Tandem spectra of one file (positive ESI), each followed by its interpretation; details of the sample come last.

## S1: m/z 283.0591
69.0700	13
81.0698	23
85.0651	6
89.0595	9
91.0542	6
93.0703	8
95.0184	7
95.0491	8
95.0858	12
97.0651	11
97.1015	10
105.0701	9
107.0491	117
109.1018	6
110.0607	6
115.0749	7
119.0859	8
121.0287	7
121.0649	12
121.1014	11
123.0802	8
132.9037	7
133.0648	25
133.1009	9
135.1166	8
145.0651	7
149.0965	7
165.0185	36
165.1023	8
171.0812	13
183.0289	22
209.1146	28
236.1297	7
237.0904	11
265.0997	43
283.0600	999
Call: Best ion formula, uncertain: C16H11O5+. Observed at 220 s.

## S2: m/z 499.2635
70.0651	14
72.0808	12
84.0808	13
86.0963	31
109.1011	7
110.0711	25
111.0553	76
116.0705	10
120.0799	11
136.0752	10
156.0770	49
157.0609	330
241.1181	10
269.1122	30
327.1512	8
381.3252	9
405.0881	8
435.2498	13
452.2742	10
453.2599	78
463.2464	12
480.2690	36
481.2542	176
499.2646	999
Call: Losses from the precursor: H2O to 481.2542, CH2O2 to 453.2599. Fragments with one fitting formula: 157.0609 C6H9N2O3+, 156.0770 C6H10N3O2+, 111.0553 C5H7N2O+, 110.0711 C5H8N3+, 86.0963 C5H12N+. Tentative formulas, best first: C25H35N6O5+ 0.10. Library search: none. Observed at 204 s.

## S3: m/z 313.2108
71.0606	15
81.0700	21	C6H9+
84.0808	21	C5H10N+
84.9599	14
86.0601	39	C4H8NO+
95.0854	14
99.0554	54	C4H7N2O+
107.0857	17
147.1161	30	C11H15+
163.1127	21	C11H15O+
178.0861	136
181.0843	17
189.0551	41
191.1069	21
199.0394	50
208.1327	65	C12H18NO2+
217.0497	103
233.1528	23	C15H21O2+
250.1436	16
250.1803	18	C15H24NO2+
251.1646	21	C15H23O3+
258.1493	126
259.1526	55
259.1810	73	C16H23N2O+
266.1749	18	C15H24NO3+
267.1017	18
267.1783	17
276.1594	108
277.1641	32
277.1912	84	C16H25N2O2+
285.1683	14
294.1695	21
295.0977	22
295.1695	22
295.2014	426	C16H27N2O3+
313.2122	999	precursor
Call: Best ion formula, uncertain: C16H29N2O4+. Confidence 0.53. Observed at 226 s.

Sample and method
Source: Gorilla gorilla
Mass spectrometer: Q Exactive
Sample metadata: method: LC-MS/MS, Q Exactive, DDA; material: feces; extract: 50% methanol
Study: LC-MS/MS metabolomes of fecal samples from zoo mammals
